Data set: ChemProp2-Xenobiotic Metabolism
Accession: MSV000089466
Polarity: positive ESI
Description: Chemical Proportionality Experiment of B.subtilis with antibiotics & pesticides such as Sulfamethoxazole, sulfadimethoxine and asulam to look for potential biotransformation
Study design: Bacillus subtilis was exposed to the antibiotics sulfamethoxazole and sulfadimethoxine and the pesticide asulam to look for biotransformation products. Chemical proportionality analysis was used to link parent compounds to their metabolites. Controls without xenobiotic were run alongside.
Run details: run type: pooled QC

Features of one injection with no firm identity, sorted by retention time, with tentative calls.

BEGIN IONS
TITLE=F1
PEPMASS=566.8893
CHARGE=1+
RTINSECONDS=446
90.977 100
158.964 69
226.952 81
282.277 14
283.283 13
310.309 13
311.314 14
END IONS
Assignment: Likely salt cluster ion: C8O8F12Na5+. (p = 0.82)

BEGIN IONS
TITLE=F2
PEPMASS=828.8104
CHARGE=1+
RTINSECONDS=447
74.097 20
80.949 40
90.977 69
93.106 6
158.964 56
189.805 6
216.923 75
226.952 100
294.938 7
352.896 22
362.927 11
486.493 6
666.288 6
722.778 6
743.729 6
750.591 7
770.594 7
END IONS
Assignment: Likely salt cluster ion: C11H11O22ClNa13+. (p = 0.81)

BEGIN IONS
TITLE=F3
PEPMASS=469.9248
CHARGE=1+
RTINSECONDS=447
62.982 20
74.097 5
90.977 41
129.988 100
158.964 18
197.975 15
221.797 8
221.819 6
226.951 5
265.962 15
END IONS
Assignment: Reads as inorganic or metal-containing ion. (p = 0.80)

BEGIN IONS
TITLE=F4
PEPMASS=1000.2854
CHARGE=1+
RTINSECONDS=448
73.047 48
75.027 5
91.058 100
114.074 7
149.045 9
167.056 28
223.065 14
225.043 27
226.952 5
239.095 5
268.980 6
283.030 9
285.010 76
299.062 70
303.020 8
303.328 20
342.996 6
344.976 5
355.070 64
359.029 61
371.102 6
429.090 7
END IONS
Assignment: Reads as siloxane background ion. (p = 0.95)

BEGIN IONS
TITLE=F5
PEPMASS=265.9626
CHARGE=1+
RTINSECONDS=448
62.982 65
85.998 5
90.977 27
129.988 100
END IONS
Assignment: Reads as inorganic or metal-containing ion. (p = 0.80)

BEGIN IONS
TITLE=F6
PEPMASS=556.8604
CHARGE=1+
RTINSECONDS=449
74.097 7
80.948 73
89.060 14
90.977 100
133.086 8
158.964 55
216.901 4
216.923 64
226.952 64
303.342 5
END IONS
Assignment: Reads as inorganic or metal-containing ion. (p = 0.80)

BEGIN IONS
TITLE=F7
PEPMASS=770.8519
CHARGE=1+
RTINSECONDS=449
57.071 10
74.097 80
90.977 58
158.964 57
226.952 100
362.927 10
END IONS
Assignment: Fragments with one fitting formula: 74.097 C4H12N+, 57.071 C4H9+. Formula: undetermined. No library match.

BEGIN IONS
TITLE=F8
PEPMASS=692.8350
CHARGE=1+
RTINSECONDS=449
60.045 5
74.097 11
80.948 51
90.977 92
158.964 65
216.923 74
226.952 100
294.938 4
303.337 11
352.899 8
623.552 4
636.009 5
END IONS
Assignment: Reads as inorganic or metal-containing ion. (p = 0.80)

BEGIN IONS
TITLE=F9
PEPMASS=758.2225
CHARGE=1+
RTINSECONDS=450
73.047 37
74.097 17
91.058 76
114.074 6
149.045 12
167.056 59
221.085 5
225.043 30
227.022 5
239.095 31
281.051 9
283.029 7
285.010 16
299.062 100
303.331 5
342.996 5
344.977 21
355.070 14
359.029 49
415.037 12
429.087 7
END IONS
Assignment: Reads as siloxane background ion. (p = 0.95)

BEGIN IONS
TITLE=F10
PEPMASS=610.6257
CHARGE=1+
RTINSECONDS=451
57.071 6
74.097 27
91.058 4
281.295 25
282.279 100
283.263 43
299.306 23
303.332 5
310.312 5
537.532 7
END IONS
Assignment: Fragments with one fitting formula: 74.097 C4H12N+, 57.071 C4H9+. Ranked ion formulas (unconfirmed): C38H80N3O2+ 0.34. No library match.

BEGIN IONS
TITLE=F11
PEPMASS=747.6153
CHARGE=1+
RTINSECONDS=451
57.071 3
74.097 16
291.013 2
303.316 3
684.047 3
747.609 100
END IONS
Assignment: Fragments with one fitting formula: 74.097 C4H12N+, 57.071 C4H9+. Formula: undetermined. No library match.

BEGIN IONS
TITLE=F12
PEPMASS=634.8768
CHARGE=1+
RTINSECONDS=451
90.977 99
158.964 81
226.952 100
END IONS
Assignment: Reads as inorganic or metal-containing ion. (p = 0.80)

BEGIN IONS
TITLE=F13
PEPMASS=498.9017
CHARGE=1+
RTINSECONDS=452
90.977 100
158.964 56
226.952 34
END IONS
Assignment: Likely salt cluster ion: C7H3O10F6Na6+. (p = 0.96)

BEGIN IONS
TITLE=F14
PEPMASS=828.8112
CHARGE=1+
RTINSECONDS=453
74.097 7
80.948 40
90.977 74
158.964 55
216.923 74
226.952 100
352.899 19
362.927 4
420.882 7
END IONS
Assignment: Likely salt cluster ion: C11H11O22ClNa13+. (p = 0.81)

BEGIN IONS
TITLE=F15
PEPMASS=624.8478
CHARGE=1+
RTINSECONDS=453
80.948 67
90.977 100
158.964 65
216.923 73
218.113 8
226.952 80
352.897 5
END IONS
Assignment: Reads as inorganic or metal-containing ion. (p = 0.80)
